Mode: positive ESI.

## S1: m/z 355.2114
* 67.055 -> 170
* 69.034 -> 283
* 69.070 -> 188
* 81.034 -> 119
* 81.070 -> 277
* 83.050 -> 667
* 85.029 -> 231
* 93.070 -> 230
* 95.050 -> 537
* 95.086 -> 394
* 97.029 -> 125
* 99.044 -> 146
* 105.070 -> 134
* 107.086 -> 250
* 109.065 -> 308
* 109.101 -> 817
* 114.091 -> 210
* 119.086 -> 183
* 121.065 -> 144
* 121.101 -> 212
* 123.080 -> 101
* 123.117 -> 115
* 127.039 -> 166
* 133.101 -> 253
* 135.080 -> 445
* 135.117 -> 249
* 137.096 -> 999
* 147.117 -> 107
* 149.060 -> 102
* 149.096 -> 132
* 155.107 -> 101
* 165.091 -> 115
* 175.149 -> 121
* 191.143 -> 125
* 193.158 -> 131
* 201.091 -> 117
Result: Low-mass fragments fit 137.096 C9H13O+, 109.101 C8H13+, 83.050 C5H7O+. RT = 1.7 min

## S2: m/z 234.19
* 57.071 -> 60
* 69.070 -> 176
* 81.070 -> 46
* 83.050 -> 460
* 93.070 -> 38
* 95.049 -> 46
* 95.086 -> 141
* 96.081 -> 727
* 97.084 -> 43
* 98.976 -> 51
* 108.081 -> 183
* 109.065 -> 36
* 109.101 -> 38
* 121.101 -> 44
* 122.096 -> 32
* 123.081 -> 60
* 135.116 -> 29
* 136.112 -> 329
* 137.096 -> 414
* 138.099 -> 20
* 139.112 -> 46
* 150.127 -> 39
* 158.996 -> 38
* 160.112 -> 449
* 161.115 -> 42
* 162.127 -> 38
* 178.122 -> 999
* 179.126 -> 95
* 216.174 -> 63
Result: Unknown. RT = 1.7 min

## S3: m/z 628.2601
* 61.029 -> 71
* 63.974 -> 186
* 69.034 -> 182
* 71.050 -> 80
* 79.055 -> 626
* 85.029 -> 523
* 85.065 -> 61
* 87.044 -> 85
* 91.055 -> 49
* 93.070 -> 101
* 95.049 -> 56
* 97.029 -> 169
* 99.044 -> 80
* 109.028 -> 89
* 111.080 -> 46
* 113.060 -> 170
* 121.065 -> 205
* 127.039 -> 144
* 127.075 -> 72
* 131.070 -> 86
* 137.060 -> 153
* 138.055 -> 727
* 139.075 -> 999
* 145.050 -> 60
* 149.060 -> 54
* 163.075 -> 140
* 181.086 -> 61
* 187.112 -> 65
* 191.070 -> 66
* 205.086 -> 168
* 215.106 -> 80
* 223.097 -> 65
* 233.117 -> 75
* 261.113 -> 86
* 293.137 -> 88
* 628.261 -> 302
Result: Low-mass fragments fit 138.055 C7H8NO2+, 85.029 C4H5O2+, 79.055 C6H7+. RT = 1.7 min

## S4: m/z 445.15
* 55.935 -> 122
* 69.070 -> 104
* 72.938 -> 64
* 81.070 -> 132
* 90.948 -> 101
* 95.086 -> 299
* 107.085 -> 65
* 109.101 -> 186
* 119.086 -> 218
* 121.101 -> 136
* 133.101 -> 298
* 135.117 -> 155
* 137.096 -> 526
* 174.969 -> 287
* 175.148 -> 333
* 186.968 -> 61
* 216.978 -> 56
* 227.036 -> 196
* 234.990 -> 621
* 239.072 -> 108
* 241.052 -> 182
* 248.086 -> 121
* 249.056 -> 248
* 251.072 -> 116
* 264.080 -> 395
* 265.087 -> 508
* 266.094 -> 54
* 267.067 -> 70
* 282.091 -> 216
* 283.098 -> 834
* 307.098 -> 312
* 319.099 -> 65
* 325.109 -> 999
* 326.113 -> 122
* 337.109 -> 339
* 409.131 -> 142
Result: Low-mass fragments fit 137.096 C9H13O+, 133.101 C10H13+, 95.086 C7H11+. RT = 1.7 min

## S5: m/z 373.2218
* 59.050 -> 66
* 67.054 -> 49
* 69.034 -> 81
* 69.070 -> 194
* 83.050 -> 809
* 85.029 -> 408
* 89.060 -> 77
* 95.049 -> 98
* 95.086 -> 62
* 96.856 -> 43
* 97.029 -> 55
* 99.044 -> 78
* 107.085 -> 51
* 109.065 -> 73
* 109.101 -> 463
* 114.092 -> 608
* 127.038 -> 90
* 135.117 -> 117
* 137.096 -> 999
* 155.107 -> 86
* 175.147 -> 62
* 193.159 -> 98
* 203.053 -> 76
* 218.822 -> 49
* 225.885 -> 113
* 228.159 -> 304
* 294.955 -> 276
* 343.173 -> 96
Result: Low-mass fragments fit 137.096 C9H13O+, 114.092 C6H12NO+, 83.050 C5H7O+. RT = 1.7 min

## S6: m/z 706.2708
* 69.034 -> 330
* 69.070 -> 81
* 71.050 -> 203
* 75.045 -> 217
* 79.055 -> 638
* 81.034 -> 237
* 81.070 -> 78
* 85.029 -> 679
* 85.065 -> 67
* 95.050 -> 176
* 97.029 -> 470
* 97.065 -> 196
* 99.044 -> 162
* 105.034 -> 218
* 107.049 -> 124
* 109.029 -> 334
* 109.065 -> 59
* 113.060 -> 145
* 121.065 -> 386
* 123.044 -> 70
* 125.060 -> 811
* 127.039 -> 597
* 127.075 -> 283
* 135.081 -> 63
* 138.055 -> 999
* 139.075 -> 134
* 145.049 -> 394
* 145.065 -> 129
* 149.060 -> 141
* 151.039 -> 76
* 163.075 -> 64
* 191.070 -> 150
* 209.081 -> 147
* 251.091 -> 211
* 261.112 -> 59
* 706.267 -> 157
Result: Low-mass fragments fit 138.055 C7H8NO2+, 125.060 C7H9O2+, 85.029 C4H5O2+. RT = 1.8 min

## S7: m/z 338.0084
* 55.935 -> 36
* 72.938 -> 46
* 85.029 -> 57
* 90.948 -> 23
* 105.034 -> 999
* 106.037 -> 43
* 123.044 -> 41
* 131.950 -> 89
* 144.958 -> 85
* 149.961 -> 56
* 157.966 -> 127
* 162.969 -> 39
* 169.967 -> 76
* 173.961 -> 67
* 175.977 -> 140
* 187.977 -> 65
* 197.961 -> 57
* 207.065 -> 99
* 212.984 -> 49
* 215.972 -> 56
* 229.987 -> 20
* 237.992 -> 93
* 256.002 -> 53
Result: Reads as inorganic or metal-containing ion. RT = 1.8 min

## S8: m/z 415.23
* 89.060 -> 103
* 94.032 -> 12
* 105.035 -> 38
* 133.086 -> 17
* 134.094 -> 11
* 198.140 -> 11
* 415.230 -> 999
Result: Low-mass fragments fit 133.086 C6H13O3+, 89.060 C4H9O2+. RT = 1.8 min

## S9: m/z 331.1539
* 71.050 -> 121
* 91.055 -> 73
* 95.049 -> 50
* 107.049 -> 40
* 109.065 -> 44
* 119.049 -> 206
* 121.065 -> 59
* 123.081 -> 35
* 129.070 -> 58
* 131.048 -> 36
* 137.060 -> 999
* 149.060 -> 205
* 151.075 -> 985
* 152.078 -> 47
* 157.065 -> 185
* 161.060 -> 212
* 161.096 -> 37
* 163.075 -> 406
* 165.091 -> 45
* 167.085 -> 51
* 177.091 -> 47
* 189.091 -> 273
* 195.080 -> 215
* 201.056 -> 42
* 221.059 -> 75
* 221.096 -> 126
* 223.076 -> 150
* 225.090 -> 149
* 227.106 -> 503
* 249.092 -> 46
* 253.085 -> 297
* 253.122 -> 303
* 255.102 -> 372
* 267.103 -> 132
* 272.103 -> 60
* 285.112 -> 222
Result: Low-mass fragments fit 157.065 C11H9O+, 91.055 C7H7+, 71.050 C4H7O+. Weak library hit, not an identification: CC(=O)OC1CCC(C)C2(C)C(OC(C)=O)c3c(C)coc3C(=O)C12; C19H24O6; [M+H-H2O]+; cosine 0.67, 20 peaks. RT = 1.8 min

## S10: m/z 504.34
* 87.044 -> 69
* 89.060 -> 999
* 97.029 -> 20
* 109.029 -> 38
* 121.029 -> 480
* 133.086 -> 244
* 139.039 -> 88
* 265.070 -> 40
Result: Low-mass fragments fit 139.039 C7H7O3+, 133.086 C6H13O3+, 89.060 C4H9O2+. RT = 1.8 min

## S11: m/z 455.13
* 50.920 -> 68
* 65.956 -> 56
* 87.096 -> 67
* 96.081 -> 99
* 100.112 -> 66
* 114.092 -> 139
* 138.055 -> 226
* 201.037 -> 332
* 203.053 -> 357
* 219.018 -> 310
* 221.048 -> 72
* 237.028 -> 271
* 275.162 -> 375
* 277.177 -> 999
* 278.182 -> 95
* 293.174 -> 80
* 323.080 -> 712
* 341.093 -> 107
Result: Low-mass fragments fit 138.055 C7H8NO2+, 114.092 C6H12NO+, 96.081 C6H10N+. RT = 1.9 min

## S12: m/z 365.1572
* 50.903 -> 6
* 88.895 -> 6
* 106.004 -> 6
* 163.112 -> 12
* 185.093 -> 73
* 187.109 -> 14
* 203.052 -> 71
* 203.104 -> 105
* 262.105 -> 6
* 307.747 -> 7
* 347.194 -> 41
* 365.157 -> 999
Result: Low-mass fragments fit 163.112 C11H15O+. RT = 1.9 min

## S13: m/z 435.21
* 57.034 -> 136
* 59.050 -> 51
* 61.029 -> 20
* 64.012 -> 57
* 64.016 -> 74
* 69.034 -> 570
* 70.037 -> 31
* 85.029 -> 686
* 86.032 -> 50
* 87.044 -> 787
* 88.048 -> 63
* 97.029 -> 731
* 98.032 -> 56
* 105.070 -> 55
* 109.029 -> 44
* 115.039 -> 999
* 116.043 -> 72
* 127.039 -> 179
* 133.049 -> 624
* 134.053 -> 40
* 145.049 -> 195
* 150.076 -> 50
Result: Low-mass fragments fit 115.039 C5H7O3+, 97.029 C5H5O2+, 87.044 C4H7O2+. RT = 1.9 min

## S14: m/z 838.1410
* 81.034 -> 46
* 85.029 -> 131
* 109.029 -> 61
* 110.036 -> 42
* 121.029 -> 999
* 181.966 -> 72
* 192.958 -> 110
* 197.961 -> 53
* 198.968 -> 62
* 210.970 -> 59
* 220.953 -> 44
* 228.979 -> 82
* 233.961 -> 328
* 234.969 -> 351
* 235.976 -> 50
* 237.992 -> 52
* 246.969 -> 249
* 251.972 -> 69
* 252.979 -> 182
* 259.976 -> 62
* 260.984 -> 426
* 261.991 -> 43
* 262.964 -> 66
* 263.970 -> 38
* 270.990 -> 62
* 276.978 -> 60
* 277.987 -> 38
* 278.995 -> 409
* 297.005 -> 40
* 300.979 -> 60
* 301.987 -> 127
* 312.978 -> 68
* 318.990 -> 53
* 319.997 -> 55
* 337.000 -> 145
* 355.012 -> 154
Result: Low-mass fragments fit 109.029 C6H5O2+, 85.029 C4H5O2+. RT = 1.9 min

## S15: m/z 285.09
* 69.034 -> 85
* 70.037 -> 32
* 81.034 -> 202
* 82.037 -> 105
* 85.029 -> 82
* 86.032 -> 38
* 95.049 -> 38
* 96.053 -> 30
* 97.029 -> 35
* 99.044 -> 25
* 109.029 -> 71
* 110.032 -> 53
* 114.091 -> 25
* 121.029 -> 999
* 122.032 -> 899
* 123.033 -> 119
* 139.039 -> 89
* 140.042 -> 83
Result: Low-mass fragments fit 139.039 C7H7O3+, 81.034 C5H5O+, 69.034 C4H5O+. RT = 1.9 min

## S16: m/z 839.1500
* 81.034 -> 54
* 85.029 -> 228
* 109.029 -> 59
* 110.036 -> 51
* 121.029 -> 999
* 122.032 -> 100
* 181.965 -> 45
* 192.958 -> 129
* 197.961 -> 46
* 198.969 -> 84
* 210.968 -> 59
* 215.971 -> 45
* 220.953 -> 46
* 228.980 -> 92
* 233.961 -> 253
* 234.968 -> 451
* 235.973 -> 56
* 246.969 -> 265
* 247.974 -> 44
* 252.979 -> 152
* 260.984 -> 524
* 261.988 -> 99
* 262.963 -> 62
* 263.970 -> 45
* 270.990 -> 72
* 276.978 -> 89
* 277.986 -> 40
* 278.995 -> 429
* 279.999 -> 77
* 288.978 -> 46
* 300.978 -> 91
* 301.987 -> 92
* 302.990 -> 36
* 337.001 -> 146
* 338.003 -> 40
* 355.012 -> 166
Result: Low-mass fragments fit 109.029 C6H5O2+, 85.029 C4H5O2+, 81.034 C5H5O+. RT = 1.9 min

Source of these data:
Organism: Euphorbiaceae
Acquired on: Q-Exactive Plus
Preparation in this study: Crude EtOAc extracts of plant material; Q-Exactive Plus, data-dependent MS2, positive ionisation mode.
Extract: ethyl acetate
Method: Q-Exactive Plus, ddMS2, positive mode
Material: plant crude extract
Setting: New Caledonia
Data set: New Caledonian Euphorbiaceae part1
Repository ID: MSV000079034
